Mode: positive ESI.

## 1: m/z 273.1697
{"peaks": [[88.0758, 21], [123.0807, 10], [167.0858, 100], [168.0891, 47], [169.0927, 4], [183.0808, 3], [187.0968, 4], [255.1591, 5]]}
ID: Composition C14H25O5+; not identified further. This scan alone may not settle the call. Some main peaks are unassigned, so the spectrum may be mixed. RT 3.6 min.

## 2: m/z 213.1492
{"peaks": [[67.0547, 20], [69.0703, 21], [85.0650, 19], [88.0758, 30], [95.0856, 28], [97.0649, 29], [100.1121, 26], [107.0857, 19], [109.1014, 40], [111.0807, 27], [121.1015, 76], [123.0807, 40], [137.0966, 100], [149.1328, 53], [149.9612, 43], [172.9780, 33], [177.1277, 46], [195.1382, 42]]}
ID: Precursor loses H2O to 195.1382, 2 H2O to 177.1277, CH2O2 + H2O to 149.1328. Low-mass fragments fit 149.1328 C11H17+, 137.0966 C9H13O+, 123.0807 C8H11O+, 121.1015 C9H13+, 111.0807 C7H11O+, 109.1014 C8H13+, 107.0857 C8H11+, 97.0649 C6H9O+, 95.0856 C7H11+, 85.0650 C5H9O+, 69.0703 C5H9+, 67.0547 C5H7+. RT 3.6 min.

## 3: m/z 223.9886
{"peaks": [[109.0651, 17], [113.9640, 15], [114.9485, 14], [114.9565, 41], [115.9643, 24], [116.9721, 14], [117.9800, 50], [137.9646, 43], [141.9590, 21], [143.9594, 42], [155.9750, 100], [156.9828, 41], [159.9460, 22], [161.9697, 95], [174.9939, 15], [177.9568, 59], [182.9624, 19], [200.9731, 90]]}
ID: Reads as inorganic or metal-containing ion. Confidence 0.65. RT 3.6 min.

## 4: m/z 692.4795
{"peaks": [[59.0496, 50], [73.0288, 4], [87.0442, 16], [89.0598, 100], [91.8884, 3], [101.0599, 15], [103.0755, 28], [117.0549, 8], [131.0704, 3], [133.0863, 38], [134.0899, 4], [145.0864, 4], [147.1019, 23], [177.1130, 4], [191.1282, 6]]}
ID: C32H70NO14+; most likely C32H66O14 as [M+NH4]+. No structure assigned. Likely class: Organooxygen compounds. Confidence 0.72. RT 3.6 min.
Annotated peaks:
191.1282: C9H19O4+
147.1019: C7H15O3+
145.0864: C7H13O3+
133.0863: C6H13O3+
117.0549: C5H9O3+
103.0755: C5H11O2+
101.0599: C5H9O2+
89.0598: C4H9O2+
87.0442: C4H7O2+
73.0288: C3H5O2+
59.0496: C3H7O+

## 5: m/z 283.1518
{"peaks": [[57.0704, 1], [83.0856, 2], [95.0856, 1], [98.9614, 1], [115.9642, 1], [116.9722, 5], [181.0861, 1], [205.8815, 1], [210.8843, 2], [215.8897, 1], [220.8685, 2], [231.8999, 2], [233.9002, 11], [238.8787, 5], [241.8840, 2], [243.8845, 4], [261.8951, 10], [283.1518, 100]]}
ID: Composition C13H24NaO5+; not identified further. Another ion of the same compound would help confirm this. RT 3.6 min.

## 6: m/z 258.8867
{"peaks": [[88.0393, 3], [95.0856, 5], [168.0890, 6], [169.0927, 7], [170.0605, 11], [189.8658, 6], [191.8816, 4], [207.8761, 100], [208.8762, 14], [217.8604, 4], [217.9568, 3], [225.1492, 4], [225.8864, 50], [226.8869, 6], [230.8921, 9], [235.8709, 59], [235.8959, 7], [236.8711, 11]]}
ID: Probably not a sample metabolite as such: iron adduct ion, Fe2C4H5NO5+. Confidence 0.76. RT 3.6 min.

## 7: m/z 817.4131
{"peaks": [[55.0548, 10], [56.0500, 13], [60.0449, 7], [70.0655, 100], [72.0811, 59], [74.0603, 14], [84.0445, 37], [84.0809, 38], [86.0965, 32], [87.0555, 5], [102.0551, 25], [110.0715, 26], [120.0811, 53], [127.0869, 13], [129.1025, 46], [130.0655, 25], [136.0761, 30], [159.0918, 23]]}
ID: Low-mass fragments fit 159.0918 C10H11N2+, 136.0761 C8H10NO+, 130.0655 C9H8N+, 129.1025 C6H13N2O+, 127.0869 C6H11N2O+, 120.0811 C8H10N+, 110.0715 C5H8N3+, 102.0551 C4H8NO2+, 86.0965 C5H12N+, 84.0809 C5H10N+, 84.0445 C4H6NO+, 74.0603 C3H8NO+, 72.0811 C4H10N+, 70.0655 C4H8N+, 60.0449 C2H6NO+, 56.0500 C3H6N+, 55.0548 C4H7+. Possible markers: 159.0918 (tryptophan immonium), 136.0761 (tyrosine immonium), 130.0655 (indole methylene). RT 3.8 min.

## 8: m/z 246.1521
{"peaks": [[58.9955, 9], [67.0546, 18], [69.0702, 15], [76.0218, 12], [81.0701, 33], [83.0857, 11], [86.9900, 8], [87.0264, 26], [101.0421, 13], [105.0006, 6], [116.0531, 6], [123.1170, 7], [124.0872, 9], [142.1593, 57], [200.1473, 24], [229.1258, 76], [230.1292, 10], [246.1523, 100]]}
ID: Likely 2-octyl-1,3-thiazolidine-4-carboxylic acid, CCCCCCCCC1NC(C(=O)O)CS1 (C12H23NO2S, [M+H]+). Likely class: Carboxylic acids and derivatives. Confidence 0.70. RT 3.8 min.
Annotated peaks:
246.1523: C12H24NO2S+ (precursor)
229.1258: C12H21O2S+ (NH3 lost)
200.1473: C11H22NS+ (CH2O2 lost)
142.1593: C9H20N+
123.1170: C9H15+
116.0531: C5H10NS+
105.0006: C3H5O2S+
101.0421: C5H9S+
87.0264: C4H7S+
86.9900: C3H3OS+
83.0857: C6H11+
81.0701: C6H9+
76.0218: C2H6NS+
69.0702: C5H9+
67.0546: C5H7+
58.9955: C2H3S+
Chance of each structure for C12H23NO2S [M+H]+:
2-octyl-1,3-thiazolidine-4-carboxylic acid, CCCCCCCCC1NC(C(=O)O)CS1 0.70
something else 0.30

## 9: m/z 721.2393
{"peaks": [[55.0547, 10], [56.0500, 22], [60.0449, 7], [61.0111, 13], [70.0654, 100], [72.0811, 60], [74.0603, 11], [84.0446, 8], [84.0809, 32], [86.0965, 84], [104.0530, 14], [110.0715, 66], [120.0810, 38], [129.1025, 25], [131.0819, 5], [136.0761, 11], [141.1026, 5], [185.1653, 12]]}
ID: Low-mass fragments fit 141.1026 C7H13N2O+, 136.0761 C8H10NO+, 131.0819 C5H11N2O2+, 129.1025 C6H13N2O+, 120.0810 C8H10N+, 110.0715 C5H8N3+, 86.0965 C5H12N+, 84.0809 C5H10N+, 84.0446 C4H6NO+, 74.0603 C3H8NO+, 72.0811 C4H10N+, 70.0654 C4H8N+, 60.0449 C2H6NO+, 56.0500 C3H6N+, 55.0547 C4H7+. Possible markers: 120.0810 (phenylalanine immonium), 110.0715 (histidine immonium), 86.0965 (leucine or isoleucine immonium). RT 3.8 min.

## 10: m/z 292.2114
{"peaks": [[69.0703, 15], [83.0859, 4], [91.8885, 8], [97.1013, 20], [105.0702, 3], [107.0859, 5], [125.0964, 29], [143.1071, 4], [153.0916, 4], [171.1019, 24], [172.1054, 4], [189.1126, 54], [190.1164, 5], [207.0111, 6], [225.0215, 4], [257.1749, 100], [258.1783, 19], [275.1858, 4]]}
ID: [M+NH4]+ of C14H26O5; best candidate, uncertain: neopentyl glycol azelate, CC(C)(CO)COC(=O)CCCCCCCC(=O)O. Likely class: Hydroxy acids and derivatives. Confidence 0.54. RT 3.9 min.
Annotated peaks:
257.1749: C14H25O4+ (H2O + NH3 lost)
189.1126: C9H17O4+
125.0964: C8H13O+
107.0859: C8H11+
97.1013: C7H13+
83.0859: C6H11+
69.0703: C5H9+
Chance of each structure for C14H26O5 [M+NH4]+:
neopentyl glycol azelate, CC(C)(CO)COC(=O)CCCCCCCC(=O)O 0.54
9-(5-hydroxypentoxy)-9-oxononanoic acid, O=C(O)CCCCCCCC(=O)OCCCCCO 0.04
something else 0.42

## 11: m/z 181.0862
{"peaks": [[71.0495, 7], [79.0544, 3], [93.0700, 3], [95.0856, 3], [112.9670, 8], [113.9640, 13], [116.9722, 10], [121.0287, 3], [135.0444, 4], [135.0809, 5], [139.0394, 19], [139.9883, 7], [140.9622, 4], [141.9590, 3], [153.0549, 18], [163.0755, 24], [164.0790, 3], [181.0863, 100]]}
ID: C10H13O3+; most likely C10H12O3 as [M+H]+. No structure assigned. Confidence 0.74. RT 3.9 min.
Annotated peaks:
181.0863: C10H13O3+ (precursor)
163.0755: C10H11O2+ (H2O lost)
153.0549: C8H9O3+ (C2H4 lost)
139.0394: C7H7O3+ (C3H6 lost)
135.0809: C9H11O+ (CH2O2 lost)
135.0444: C8H7O2+ (C2H6O lost)
121.0287: C7H5O2+ (C3H8O lost)
95.0856: C7H11+ (C3H2O3 lost)
93.0700: C7H9+ (C3H4O3 lost)
79.0544: C6H7+
71.0495: C4H7O+
Chance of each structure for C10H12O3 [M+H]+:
1-(2,4-Dihydroxyphenyl)-1-butanone, CCCC(=O)c1ccc(O)cc1O 0.35
1-(3,4-dihydroxyphenyl)butan-1-one, CCCC(=O)c1ccc(O)c(O)c1 0.03
something else 0.62

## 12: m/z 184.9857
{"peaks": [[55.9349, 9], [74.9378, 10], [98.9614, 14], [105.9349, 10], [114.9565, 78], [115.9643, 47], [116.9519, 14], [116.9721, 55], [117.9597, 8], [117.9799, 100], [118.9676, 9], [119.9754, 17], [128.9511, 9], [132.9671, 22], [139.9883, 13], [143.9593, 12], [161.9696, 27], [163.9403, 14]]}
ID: Reads as inorganic or metal-containing ion. Confidence 0.80. RT 4.0 min.

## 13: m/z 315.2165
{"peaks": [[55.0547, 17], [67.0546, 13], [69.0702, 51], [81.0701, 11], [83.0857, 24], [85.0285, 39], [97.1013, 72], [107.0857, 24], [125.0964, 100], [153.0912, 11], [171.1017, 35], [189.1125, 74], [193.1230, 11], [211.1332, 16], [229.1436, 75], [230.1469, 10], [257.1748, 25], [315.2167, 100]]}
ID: Best ion formula, uncertain: C17H31O5+. Confidence 0.59. RT 4.1 min.
Annotated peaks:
315.2167: C17H31O5+ (precursor)
257.1748: C14H25O4+ (C3H6O lost)
229.1436: C12H21O4+ (C5H10O lost)
211.1332: C12H19O3+
189.1125: C9H17O4+
171.1017: C9H15O3+
153.0912: C9H13O2+
125.0964: C8H13O+
107.0857: C8H11+
97.1013: C7H13+
85.0285: C4H5O2+
83.0857: C6H11+
81.0701: C6H9+
69.0702: C5H9+
67.0546: C5H7+
55.0547: C4H7+

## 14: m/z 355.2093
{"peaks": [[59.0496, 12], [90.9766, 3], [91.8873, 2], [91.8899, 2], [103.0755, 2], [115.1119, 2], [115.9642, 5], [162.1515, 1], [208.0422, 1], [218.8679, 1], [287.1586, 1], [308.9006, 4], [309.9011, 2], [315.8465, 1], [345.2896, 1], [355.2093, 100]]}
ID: Composition C17H32NaO6+; not identified further. Another ion of the same compound would help confirm this. RT 4.1 min.

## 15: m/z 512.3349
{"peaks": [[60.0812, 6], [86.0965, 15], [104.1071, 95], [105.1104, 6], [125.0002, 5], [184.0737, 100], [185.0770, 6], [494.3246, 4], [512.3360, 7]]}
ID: A weak lead: LPC 16:0;O, C24H50NO8P, [M+H]+. Confidence 0.99. RT 4.1 min.
Annotated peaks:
512.3360: C24H51NO8P+ (precursor)
184.0737: C5H15NO4P+
125.0002: C2H6O4P+
104.1071: C5H14NO+
86.0965: C5H12N+
60.0812: C3H10N+

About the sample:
Organism or sample type: Homo sapiens
Acquired on: Q Exactive
Study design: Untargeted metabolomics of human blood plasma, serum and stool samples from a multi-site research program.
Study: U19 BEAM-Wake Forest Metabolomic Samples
